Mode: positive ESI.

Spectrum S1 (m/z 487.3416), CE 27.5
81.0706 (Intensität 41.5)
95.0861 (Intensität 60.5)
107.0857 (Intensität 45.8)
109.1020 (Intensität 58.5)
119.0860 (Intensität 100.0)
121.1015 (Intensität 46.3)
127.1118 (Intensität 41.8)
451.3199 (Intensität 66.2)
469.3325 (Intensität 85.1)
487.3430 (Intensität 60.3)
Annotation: Precursor loses H2O to 469.3325. Low-mass fragments fit 127.1118 C8H15O+, 121.1015 C9H13+, 119.0860 C9H11+, 107.0857 C8H11+, 95.0861 C7H11+, 81.0706 C6H9+.

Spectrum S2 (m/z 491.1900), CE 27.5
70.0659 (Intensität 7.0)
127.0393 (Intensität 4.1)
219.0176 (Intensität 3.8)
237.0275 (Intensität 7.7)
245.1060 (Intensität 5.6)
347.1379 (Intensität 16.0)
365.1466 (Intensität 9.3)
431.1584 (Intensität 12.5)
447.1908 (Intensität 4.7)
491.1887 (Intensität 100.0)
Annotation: Low-mass fragments fit 127.0393 C6H7O3+.

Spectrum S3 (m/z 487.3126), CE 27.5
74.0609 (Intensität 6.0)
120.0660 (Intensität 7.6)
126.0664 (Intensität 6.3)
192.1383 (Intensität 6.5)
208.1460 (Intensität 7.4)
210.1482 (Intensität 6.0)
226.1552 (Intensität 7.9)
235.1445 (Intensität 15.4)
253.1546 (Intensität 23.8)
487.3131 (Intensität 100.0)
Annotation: Low-mass fragments fit 126.0664 C5H8N3O+, 120.0660 C4H10NO3+.

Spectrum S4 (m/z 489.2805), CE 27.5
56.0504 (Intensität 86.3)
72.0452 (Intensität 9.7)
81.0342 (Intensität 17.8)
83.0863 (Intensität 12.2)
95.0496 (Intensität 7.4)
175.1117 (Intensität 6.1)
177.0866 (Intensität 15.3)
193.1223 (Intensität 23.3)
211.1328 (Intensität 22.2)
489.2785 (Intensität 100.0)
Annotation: Low-mass fragments fit 95.0496 C6H7O+, 81.0342 C5H5O+.

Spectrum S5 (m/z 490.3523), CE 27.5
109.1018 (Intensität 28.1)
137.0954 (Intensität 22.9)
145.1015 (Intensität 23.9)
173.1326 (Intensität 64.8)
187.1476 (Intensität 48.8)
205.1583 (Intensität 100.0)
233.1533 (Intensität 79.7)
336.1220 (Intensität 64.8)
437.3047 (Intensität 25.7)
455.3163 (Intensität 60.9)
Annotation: Ion formula probably C29H48NO5+.
Assigned peaks: 109.1018: C8H13+; 137.0954: C9H13O+; 145.1015: C11H13+; 173.1326: C13H17+; 187.1476: C14H19+; 205.1583: C14H21O+; 233.1533: C15H21O2+; 437.3047: C29H41O3+ (loss of 2 H2O + NH3); 455.3163: C29H43O4+ (loss of H2O + NH3)

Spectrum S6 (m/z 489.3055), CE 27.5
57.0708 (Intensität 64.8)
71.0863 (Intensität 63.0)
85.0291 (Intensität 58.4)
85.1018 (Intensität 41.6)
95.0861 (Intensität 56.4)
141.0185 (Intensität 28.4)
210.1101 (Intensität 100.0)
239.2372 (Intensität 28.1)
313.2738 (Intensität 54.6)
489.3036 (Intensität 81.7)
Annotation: Precursor loses C6H8O6 to 313.2738. Low-mass fragments fit 141.0185 C6H5O4+, 95.0861 C7H11+, 85.1018 C6H13+, 85.0291 C4H5O2+.

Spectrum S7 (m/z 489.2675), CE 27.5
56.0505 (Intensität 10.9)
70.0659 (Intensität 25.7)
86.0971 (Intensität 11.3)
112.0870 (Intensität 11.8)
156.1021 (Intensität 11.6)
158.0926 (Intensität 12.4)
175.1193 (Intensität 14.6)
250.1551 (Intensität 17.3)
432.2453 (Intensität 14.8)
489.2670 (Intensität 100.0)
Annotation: Ion formula probably C20H37N6O8+. The call may need more than this one scan.
Assigned peaks: 56.0505: C3H6N+; 70.0659: C4H8N+; 86.0971: C5H12N+; 112.0870: C5H10N3+; 156.1021: C8H14NO2+; 158.0926: C6H12N3O2+; 175.1193: C6H15N4O2+; 250.1551: C13H20N3O2+; 432.2453: C18H34N5O7+ (loss of C2H3NO); 489.2670: precursor
Chance of each structure for C20H36N6O8 [M+H]+: 0.10 CC(C)C(NC(=O)C(CC(=O)O)NC(=O)C(CCCCN)NC(=O)C(N)CCC(N)=O)C(=O)O (in silico); 0.90 none of these

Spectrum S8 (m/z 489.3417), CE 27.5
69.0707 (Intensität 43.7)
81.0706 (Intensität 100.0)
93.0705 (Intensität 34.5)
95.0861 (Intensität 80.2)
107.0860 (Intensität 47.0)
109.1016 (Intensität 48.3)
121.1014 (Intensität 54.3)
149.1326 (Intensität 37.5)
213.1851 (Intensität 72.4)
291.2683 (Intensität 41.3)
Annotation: Ion C26H49O8+, likely [M+H]+ of C26H48O8; structure open.
Assigned peaks: 69.0707: C5H9+; 81.0706: C6H9+; 93.0705: C7H9+; 95.0861: C7H11+; 107.0860: C8H11+; 109.1016: C8H13+; 121.1014: C9H13+; 149.1326: C11H17+; 213.1851: C13H25O2+; 291.2683: C20H35O+

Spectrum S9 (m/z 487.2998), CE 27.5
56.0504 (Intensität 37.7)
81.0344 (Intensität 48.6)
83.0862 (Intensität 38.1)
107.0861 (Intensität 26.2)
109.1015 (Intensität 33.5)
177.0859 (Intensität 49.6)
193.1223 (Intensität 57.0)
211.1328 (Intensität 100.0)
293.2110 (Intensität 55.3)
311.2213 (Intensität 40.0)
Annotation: Low-mass fragments fit 109.1015 C8H13+, 107.0861 C8H11+, 83.0862 C6H11+.

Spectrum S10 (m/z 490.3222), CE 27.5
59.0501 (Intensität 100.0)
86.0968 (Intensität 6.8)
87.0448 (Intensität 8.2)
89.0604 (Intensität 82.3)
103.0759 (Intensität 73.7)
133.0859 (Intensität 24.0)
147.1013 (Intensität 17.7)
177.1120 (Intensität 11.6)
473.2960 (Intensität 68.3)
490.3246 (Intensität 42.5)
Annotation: [M+NH4]+ of C21H44O11, probably COCCOCCOCCOCCOCCOCCOCCOCCOCCOCCO.
Assigned peaks: 59.0501: C3H7O+; 87.0448: C4H7O2+; 89.0604: C4H9O2+; 103.0759: C5H11O2+; 133.0859: C6H13O3+; 147.1013: C7H15O3+; 177.1120: C8H17O4+; 473.2960: C21H45O11+ (loss of NH3); 490.3246: precursor
Chance of each structure for C21H44O11 [M+NH4]+: 0.73 COCCOCCOCCOCCOCCOCCOCCOCCOCCOCCO; 0.27 none of these

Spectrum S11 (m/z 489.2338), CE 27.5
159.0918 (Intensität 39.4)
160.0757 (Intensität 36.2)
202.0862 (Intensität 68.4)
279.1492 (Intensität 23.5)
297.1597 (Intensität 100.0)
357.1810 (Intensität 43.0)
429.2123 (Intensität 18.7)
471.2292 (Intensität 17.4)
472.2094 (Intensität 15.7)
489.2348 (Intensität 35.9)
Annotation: Ion formula probably C24H33N4O7+.
Assigned peaks: 159.0918: C10H11N2+; 160.0757: C10H10NO+; 202.0862: C12H12NO2+; 279.1492: C18H19N2O+; 297.1597: C18H21N2O2+; 357.1810: C20H25N2O4+; 472.2094: C24H30N3O7+ (loss of NH3); 489.2348: precursor

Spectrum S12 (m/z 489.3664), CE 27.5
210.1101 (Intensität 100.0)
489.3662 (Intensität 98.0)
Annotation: Ion formula probably C27H50N2NaO4+.
Assigned peaks: 210.1101: C9H17NNaO3+; 489.3662: precursor

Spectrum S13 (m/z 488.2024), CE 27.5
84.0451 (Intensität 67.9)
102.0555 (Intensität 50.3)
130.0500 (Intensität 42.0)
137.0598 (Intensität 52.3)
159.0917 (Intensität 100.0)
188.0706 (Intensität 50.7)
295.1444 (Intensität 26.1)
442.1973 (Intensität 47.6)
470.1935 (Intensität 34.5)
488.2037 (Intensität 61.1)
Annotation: Ion C24H30N3O8+, likely [M+H]+ of C24H29N3O8; structure open.
Assigned peaks: 84.0451: C4H6NO+; 102.0555: C4H8NO2+; 130.0500: C5H8NO3+; 137.0598: C8H9O2+; 159.0917: C10H11N2+; 188.0706: C11H10NO2+; 295.1444: C18H19N2O2+; 442.1973: C23H28N3O6+ (loss of CH2O2); 470.1935: C24H28N3O7+ (loss of H2O); 488.2037: precursor
Chance of each structure for C24H29N3O8 [M+H]+: 0.15 O=C(O)CCC(NC(=O)C=CCCCCC(=O)NC(Cc1c[nH]c2ccccc12)C(=O)O)C(=O)O (in silico); 0.03 O=C(O)CCC(NC(=O)C1CCC(C(=O)NC(Cc2c[nH]c3ccccc23)C(=O)O)CC1)C(=O)O (in silico); 0.82 none of these

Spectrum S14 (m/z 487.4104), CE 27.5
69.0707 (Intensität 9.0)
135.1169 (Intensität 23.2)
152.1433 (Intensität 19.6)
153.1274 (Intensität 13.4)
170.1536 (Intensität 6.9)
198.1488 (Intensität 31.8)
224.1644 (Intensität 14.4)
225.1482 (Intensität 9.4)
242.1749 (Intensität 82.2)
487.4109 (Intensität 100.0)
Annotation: Ion formula probably C27H55N2O5+.
Assigned peaks: 69.0707: C5H9+; 135.1169: C10H15+; 152.1433: C10H18N+; 153.1274: C10H17O+; 170.1536: C10H20NO+; 198.1488: C11H20NO2+; 224.1644: C13H22NO2+; 225.1482: C13H21O3+; 242.1749: C13H24NO3+; 487.4109: precursor

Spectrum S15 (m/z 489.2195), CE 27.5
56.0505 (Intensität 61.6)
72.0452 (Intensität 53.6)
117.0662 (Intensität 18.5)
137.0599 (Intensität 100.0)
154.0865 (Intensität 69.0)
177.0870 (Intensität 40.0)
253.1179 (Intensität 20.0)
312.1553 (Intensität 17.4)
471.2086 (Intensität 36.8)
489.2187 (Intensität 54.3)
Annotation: Low-mass fragments fit 154.0865 C8H12NO2+, 117.0662 C4H9N2O2+.

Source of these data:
Species named by the depositors: Astragalus membranaceus
MS platform: Q Exactive
Data set: Reference metabolome of Astragalus membranaceus, several tissues, redundant spectra removed
